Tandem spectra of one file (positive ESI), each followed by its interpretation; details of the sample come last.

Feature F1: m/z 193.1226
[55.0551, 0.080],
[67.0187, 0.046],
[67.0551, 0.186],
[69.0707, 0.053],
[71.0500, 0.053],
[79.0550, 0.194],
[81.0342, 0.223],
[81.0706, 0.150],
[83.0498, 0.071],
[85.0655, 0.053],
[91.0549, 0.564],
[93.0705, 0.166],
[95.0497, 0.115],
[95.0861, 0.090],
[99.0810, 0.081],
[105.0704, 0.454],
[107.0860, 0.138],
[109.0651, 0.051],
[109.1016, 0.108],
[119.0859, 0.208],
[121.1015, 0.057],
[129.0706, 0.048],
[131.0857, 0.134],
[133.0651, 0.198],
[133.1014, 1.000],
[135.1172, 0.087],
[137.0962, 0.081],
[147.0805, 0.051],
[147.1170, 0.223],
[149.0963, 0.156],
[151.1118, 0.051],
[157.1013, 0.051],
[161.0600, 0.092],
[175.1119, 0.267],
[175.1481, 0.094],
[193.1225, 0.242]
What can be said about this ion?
[M+H-H2O]+ of C12H18O3; probably Jasmonic acid, CCC=CCC1C(=O)CCC1CC(=O)O or a near isomer. Confidence 0.78. Energy setting: 27.5.
Structure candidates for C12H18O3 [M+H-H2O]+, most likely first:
Jasmonic acid, CCC=CCC1C(=O)CCC1CC(=O)O (44%)
other (56%)
Peaks:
193.1225 C12H17O2+ precursor
175.1119 C12H15O+ (loss of H2O)
157.1013 C12H13+ (loss of 2 H2O)
151.1118 C10H15O+ (loss of C2H2O)
149.0963 C10H13O+ (loss of C2H4O)
147.1170 C11H15+ (loss of CH2O2)
147.0805 C10H11O+ (loss of C2H6O)
137.0962 C9H13O+ (loss of C3H4O)
135.1172 C10H15+ (loss of C2H2O2)
133.1014 C10H13+ (loss of C2H4O2)
133.0651 C9H9O+ (loss of C3H8O)
131.0857 C10H11+ (loss of C2H6O2)
129.0706 C10H9+ (loss of C2H8O2)
121.1015 C9H13+ (loss of C3H4O2)
119.0859 C9H11+ (loss of C3H6O2)
109.1016 C8H13+ (loss of C4H4O2)
109.0651 C7H9O+ (loss of C5H8O)
107.0860 C8H11+ (loss of C4H6O2)
105.0704 C8H9+ (loss of C4H8O2)
99.0810 C6H11O+ (loss of C6H6O)
95.0861 C7H11+ (loss of C5H6O2)
95.0497 C6H7O+ (loss of C6H10O)
93.0705 C7H9+
91.0549 C7H7+
85.0655 C5H9O+
83.0498 C5H7O+
81.0706 C6H9+
81.0342 C5H5O+
79.0550 C6H7+
71.0500 C4H7O+
69.0707 C5H9+
67.0551 C5H7+
67.0187 C4H3O+
55.0551 C4H7+

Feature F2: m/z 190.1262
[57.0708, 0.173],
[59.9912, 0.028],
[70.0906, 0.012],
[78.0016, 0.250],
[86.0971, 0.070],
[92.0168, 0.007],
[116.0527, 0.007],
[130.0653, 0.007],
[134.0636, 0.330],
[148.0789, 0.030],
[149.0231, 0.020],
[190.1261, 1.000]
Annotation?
Ion C9H20NOS+, likely [M+H]+ of C9H19NOS; structure open. Confidence 0.87. Energy setting: 27.5.
Peaks:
190.1261 C9H20NOS+ precursor
148.0789 C6H14NOS+ (loss of C3H6)
134.0636 C5H12NOS+ (loss of C4H8)
86.0971 C5H12N+
78.0016 CH4NOS+
59.9912 CH2NS+
57.0708 C4H9+

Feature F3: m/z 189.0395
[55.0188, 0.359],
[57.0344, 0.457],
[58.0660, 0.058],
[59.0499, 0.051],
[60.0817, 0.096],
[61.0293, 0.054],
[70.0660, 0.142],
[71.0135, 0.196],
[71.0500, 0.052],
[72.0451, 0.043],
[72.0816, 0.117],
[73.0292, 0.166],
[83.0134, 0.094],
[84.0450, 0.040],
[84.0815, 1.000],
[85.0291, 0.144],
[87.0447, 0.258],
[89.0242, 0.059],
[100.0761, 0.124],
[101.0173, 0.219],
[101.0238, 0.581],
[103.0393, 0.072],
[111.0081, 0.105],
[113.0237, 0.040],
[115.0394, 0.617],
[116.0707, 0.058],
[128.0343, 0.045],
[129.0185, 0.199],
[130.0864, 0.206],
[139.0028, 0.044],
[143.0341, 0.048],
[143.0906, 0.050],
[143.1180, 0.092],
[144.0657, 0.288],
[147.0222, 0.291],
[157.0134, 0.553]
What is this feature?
Mass differences fit CH4O to 157.0134, C2H4O2 to 129.0185, C2H2O3 to 115.0394. By mass alone: 157.0134 C6H5O5+, 129.0185 C5H5O4+, 115.0394 C5H7O3+, 111.0081 C5H3O3+, 103.0393 C4H7O3+, 101.0238 C4H5O3+, 87.0447 C4H7O2+, 85.0291 C4H5O2+, 83.0134 C4H3O2+. No formula scored well. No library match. Energy setting: 27.5.

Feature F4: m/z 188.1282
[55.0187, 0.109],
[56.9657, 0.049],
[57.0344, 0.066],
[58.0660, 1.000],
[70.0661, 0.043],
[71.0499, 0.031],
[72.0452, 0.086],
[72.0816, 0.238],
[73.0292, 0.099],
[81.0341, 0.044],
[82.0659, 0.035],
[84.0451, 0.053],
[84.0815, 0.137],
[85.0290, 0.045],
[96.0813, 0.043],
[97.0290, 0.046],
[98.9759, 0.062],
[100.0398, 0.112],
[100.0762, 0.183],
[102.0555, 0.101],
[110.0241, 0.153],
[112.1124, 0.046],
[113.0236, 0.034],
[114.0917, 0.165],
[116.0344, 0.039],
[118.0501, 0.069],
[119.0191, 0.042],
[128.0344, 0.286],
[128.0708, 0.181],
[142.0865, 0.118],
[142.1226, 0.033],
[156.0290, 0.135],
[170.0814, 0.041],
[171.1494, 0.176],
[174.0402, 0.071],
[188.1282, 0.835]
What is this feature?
Ion formula probably C9H18NO3+. Confidence 0.78. Energy setting: 27.5.
Peaks:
188.1282 C9H18NO3+ precursor
142.0865 C7H12NO2+ (loss of C2H6O)
128.0708 C6H10NO2+ (loss of C3H8O)
118.0501 C4H8NO3+ (loss of C5H10)
114.0917 C6H12NO+ (loss of C3H6O2)
112.1124 C7H14N+ (loss of C2H4O3)
102.0555 C4H8NO2+ (loss of C5H10O)
100.0762 C5H10NO+ (loss of C4H8O2)
100.0398 C4H6NO2+ (loss of C5H12O)
97.0290 C5H5O2+ (loss of C4H13NO)
96.0813 C6H10N+ (loss of C3H8O3)
85.0290 C4H5O2+
84.0815 C5H10N+
84.0451 C4H6NO+
81.0341 C5H5O+
73.0292 C3H5O2+
72.0816 C4H10N+
72.0452 C3H6NO+
70.0661 C4H8N+
58.0660 C3H8N+
57.0344 C3H5O+
55.0187 C3H3O+

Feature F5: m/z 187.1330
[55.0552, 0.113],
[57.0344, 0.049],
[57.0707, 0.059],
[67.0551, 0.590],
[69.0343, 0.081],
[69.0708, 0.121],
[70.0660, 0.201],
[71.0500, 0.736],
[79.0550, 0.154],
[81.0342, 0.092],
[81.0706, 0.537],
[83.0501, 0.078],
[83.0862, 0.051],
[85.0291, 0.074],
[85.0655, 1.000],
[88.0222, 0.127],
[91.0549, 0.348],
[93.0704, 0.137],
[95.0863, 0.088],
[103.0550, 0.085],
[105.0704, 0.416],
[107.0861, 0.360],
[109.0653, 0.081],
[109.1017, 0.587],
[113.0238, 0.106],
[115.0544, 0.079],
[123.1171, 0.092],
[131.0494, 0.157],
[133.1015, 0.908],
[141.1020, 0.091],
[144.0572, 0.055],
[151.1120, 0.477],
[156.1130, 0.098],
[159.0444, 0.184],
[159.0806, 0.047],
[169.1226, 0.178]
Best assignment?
Mass differences fit H2O to 169.1226, 2 H2O to 151.1120, 3 H2O to 133.1015. By mass alone: 169.1226 C10H17O2+, 156.1130 C7H14N3O+, 123.1171 C9H15+, 109.1017 C8H13+, 95.0863 C7H11+, 85.0655 C5H9O+, 85.0291 C4H5O2+, 83.0862 C6H11+. No formula scored well. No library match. Energy setting: 27.5.

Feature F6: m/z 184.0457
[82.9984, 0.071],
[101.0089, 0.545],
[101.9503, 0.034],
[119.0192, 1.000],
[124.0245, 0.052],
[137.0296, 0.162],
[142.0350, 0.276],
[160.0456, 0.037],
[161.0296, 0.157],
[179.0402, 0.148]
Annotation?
Reads as magnesium adduct ion (MgC6H10NO4+). Confidence 0.63. Energy setting: 27.5.

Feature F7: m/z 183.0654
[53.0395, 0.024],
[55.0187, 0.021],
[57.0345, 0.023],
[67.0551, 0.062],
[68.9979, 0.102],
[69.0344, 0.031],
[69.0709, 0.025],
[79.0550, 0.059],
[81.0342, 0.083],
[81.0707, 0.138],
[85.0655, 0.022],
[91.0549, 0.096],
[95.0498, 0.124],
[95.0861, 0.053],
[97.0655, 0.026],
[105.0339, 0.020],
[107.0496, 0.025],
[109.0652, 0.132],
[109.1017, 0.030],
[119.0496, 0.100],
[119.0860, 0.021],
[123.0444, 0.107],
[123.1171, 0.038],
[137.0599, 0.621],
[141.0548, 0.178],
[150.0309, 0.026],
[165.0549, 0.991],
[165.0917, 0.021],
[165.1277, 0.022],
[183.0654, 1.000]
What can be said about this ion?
[M+H]+ of C9H10O4, probably COc1cc(O)cc(O)c1C(C)=O. Class: Organooxygen compounds. Confidence 0.76. Energy setting: 27.5.
Structure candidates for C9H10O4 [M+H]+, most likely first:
COc1cc(O)cc(O)c1C(C)=O (76%)
COc1cc(O)cc(C(C)=O)c1O (4%)
other (20%)
Peaks:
183.0654 C9H11O4+ precursor
165.0549 C9H9O3+ (loss of H2O)
141.0548 C7H9O3+ (loss of C2H2O)
137.0599 C8H9O2+ (loss of CH2O2)
123.0444 C7H7O2+ (loss of C2H4O2)
119.0496 C8H7O+ (loss of CH2O2 + H2O)
109.0652 C7H9O+ (loss of C2H2O3)
95.0861 C7H11+ (loss of C2O4)
95.0498 C6H7O+ (loss of C3H4O3)
91.0549 C7H7+ (loss of C2H4O4)
81.0707 C6H9+
81.0342 C5H5O+
79.0550 C6H7+
68.9979 C3HO2+
67.0551 C5H7+

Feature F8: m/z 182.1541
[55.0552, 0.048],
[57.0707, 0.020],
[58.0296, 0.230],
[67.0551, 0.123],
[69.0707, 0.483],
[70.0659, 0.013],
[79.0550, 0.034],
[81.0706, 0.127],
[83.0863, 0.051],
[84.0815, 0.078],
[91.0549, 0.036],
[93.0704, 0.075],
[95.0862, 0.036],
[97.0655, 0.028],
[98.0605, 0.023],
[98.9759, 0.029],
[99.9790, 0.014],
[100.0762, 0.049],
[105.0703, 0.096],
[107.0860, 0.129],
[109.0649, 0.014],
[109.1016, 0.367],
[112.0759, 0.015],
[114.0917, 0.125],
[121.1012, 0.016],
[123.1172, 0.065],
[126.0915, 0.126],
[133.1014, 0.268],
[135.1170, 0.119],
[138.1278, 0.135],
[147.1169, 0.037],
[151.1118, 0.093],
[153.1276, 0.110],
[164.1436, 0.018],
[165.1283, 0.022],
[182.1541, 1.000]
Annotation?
Ion C11H20NO+, likely [M+H]+ of C11H19NO; structure open. Confidence 0.84. Energy setting: 27.5.
Peaks:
182.1541 C11H20NO+ precursor
165.1283 C11H17O+ (loss of NH3)
153.1276 C10H17O+ (loss of CH3N)
151.1118 C10H15O+ (loss of CH5N)
147.1169 C11H15+ (loss of H2O + NH3)
138.1278 C9H16N+ (loss of C2H4O)
135.1170 C10H15+ (loss of CH5NO)
133.1014 C10H13+ (loss of CH7NO)
126.0915 C7H12NO+ (loss of C4H8)
123.1172 C9H15+ (loss of C2H5NO)
114.0917 C6H12NO+ (loss of C5H8)
109.1016 C8H13+ (loss of C3H7NO)
107.0860 C8H11+ (loss of C3H9NO)
105.0703 C8H9+ (loss of C3H11NO)
100.0762 C5H10NO+ (loss of C6H10)
98.0605 C5H8NO+ (loss of C6H12)
97.0655 C6H9O+ (loss of C5H11N)
95.0862 C7H11+ (loss of C4H9NO)
93.0704 C7H9+ (loss of C4H11NO)
91.0549 C7H7+ (loss of C4H13NO)
84.0815 C5H10N+ (loss of C6H10O)
83.0863 C6H11+ (loss of C5H9NO)
81.0706 C6H9+
79.0550 C6H7+
69.0707 C5H9+
67.0551 C5H7+
58.0296 C2H4NO+
57.0707 C4H9+
55.0552 C4H7+

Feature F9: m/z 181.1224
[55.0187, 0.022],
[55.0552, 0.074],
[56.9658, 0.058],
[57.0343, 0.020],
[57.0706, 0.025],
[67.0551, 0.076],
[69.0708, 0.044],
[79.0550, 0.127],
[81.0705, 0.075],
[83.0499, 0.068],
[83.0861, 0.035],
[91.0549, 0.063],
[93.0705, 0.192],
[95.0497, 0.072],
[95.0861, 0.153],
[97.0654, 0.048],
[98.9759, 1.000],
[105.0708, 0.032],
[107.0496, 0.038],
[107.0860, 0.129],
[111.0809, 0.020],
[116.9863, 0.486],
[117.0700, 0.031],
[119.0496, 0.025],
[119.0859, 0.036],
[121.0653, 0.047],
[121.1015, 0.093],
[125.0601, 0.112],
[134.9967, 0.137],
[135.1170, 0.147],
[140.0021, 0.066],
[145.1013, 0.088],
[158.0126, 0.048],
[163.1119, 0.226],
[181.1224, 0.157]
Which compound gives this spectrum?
Ion C11H17O2+, likely [M+H]+ of C11H16O2; structure open. Much of the strong signal is not assigned to this ion. Energy setting: 27.5.

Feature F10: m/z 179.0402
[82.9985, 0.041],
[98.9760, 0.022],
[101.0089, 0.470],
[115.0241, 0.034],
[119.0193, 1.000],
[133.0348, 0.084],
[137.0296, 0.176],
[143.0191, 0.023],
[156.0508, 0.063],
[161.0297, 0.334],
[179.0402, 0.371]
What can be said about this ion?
Mass differences fit H2O to 161.0297, C2H2O to 137.0296, C2H4O2 to 119.0193. No formula scored well. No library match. Energy setting: 27.5.

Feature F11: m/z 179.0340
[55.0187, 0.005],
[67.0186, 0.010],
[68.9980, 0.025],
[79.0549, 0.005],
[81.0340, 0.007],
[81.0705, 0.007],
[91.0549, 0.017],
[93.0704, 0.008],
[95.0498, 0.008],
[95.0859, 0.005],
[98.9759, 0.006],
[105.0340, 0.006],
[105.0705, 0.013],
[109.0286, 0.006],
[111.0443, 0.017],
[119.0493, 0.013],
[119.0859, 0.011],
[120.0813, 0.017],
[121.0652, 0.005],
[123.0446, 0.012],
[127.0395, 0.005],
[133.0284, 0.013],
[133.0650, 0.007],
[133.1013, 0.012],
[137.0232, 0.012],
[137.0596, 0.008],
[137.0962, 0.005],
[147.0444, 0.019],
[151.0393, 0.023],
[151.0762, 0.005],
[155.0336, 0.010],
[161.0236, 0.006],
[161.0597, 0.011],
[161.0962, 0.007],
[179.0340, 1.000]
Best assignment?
Mass differences fit CO to 151.0393, C2H2O to 137.0232, CH2O2 to 133.0284, C2H2O3 to 105.0340. By mass alone: 127.0395 C6H7O3+, 123.0446 C7H7O2+, 109.0286 C6H5O2+, 95.0498 C6H7O+, 91.0549 C7H7+, 81.0340 C5H5O+, 79.0549 C6H7+. No formula scored well. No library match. Energy setting: 27.5.

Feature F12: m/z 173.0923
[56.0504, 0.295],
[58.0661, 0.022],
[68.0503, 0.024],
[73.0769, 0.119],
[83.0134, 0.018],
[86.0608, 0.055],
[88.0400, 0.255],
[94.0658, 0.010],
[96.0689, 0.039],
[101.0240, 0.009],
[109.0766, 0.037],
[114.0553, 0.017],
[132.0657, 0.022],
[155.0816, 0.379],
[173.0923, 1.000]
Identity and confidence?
Ion C7H13N2O3+, likely [M+H]+ of C7H12N2O3; structure open. Class: Carboxylic acids and derivatives. Confidence 0.79. Energy setting: 27.5.
Peaks:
173.0923 C7H13N2O3+ precursor
155.0816 C7H11N2O2+ (loss of H2O)
132.0657 C5H10NO3+ (loss of C2H3N)
114.0553 C5H8NO2+ (loss of C2H5NO)
109.0766 C6H9N2+ (loss of CH2O2 + H2O)
88.0400 C3H6NO2+ (loss of C4H7NO)
86.0608 C4H8NO+ (loss of C3H5NO2)
83.0134 C4H3O2+ (loss of C3H10N2O)
73.0769 C3H9N2+
68.0503 C4H6N+
58.0661 C3H8N+
56.0504 C3H6N+

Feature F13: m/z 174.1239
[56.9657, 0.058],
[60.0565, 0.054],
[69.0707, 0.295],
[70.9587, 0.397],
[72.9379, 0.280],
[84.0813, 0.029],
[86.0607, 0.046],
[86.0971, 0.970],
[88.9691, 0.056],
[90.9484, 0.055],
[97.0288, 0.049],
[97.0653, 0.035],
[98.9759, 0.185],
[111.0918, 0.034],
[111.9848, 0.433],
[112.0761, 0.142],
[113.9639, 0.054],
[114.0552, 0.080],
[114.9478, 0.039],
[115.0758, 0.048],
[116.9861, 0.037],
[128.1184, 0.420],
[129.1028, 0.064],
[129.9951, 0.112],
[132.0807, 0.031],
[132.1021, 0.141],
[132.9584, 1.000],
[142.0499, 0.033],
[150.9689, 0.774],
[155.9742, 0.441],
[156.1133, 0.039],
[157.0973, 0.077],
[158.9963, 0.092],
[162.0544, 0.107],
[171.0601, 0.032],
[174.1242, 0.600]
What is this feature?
Ion C7H16N3O2+, likely [M+H]+ of C7H15N3O2; structure open. Much of the strong signal is not assigned to this ion. Energy setting: 27.5.

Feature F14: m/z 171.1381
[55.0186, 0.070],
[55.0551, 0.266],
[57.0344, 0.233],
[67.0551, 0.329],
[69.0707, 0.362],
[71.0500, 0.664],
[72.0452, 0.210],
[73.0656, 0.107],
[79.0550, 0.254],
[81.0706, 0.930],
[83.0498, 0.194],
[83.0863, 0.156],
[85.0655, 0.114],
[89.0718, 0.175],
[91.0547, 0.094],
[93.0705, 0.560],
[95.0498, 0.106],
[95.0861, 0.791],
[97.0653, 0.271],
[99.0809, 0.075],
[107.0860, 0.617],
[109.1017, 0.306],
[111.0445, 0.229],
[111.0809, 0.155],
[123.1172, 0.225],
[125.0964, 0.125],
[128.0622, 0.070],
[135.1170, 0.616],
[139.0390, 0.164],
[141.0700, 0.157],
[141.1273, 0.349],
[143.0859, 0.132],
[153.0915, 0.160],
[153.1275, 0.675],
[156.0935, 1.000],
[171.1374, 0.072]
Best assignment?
Ion C10H19O2+, likely [M+H]+ of C10H18O2; structure open. Confidence 0.97. Energy setting: 27.5.
Peaks:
171.1374 C10H19O2+ precursor
153.1275 C10H17O+ (loss of H2O)
141.1273 C9H17O+ (loss of CH2O)
135.1170 C10H15+ (loss of 2 H2O)
125.0964 C8H13O+ (loss of C2H6O)
123.1172 C9H15+ (loss of CH4O2)
111.0809 C7H11O+ (loss of C3H8O)
109.1017 C8H13+ (loss of C2H6O2)
107.0860 C8H11+ (loss of C2H8O2)
99.0809 C6H11O+ (loss of C4H8O)
97.0653 C6H9O+ (loss of C4H10O)
95.0861 C7H11+ (loss of C3H8O2)
93.0705 C7H9+ (loss of C3H10O2)
91.0547 C7H7+ (loss of C3H12O2)
85.0655 C5H9O+ (loss of C5H10O)
83.0863 C6H11+ (loss of C4H8O2)
83.0498 C5H7O+ (loss of C5H12O)
81.0706 C6H9+ (loss of C4H10O2)
79.0550 C6H7+ (loss of C4H12O2)
73.0656 C4H9O+ (loss of C6H10O)
71.0500 C4H7O+
69.0707 C5H9+
67.0551 C5H7+
57.0344 C3H5O+
55.0551 C4H7+
55.0186 C3H3O+

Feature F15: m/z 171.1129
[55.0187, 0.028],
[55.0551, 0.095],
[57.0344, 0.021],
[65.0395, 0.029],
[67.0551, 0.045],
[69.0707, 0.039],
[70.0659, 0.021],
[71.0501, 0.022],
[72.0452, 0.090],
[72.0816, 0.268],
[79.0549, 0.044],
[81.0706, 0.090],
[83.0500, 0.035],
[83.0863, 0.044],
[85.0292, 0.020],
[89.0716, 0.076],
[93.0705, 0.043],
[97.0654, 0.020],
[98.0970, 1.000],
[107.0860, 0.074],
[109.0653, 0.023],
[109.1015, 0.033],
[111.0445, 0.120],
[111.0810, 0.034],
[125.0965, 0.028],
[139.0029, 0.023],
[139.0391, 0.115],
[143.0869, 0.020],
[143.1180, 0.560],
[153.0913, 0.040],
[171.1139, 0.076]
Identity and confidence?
[M+H]+ of C8H14N2O2; best candidate, uncertain: 2-methyl-5-propan-2-yl-2,5-dihydropyrazine-3,6-diol, CC1N=C(O)C(C(C)C)N=C1O. Confidence 0.65. Energy setting: 27.5.
Structure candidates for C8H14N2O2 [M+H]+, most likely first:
2-methyl-5-propan-2-yl-2,5-dihydropyrazine-3,6-diol, CC1N=C(O)C(C(C)C)N=C1O (65%)
other (35%)
Peaks:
171.1139 C8H15N2O2+ precursor
143.1180 C7H15N2O+ (loss of CO)
111.0445 C6H7O2+ (loss of C2H8N2)
98.0970 C6H12N+ (loss of C2H3NO2)
93.0705 C7H9+ (loss of CH6N2O2)
89.0716 C3H9N2O+ (loss of C5H6O)
83.0863 C6H11+ (loss of C2H4N2O2)
81.0706 C6H9+ (loss of C2H6N2O2)
79.0549 C6H7+ (loss of C2H8N2O2)
72.0816 C4H10N+ (loss of C4H5NO2)
72.0452 C3H6NO+ (loss of C5H9NO)
67.0551 C5H7+
55.0551 C4H7+

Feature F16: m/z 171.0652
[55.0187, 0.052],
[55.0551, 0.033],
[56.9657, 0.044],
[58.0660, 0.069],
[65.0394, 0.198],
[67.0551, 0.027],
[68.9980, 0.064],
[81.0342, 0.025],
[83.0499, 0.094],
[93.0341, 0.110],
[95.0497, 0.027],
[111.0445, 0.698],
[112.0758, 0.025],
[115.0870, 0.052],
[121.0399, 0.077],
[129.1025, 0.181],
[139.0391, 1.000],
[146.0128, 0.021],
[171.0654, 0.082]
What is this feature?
Mass differences fit CH4O to 139.0391, C2H4O2 to 111.0445. Tentative formulas, best first: C8H11O4+ (46% of fragment height). Top candidate: [M+H]+ of C8H10O4. Assuming C8H11O4+: fragments: 139.0391 C7H7O3+, 111.0445 C6H7O2+, 93.0341 C6H5O+, 83.0499 C5H7O+, 68.9980 C3HO2+, 65.0394 C5H5+, 55.0187 C3H3O+. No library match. Energy setting: 27.5.

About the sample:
Source given for the study: Robinia pseudoacacia
Mass spectrometer: Q Exactive
Dataset: Reference metabolome of Robinia pseudoacacia, several tissues, redundant spectra removed
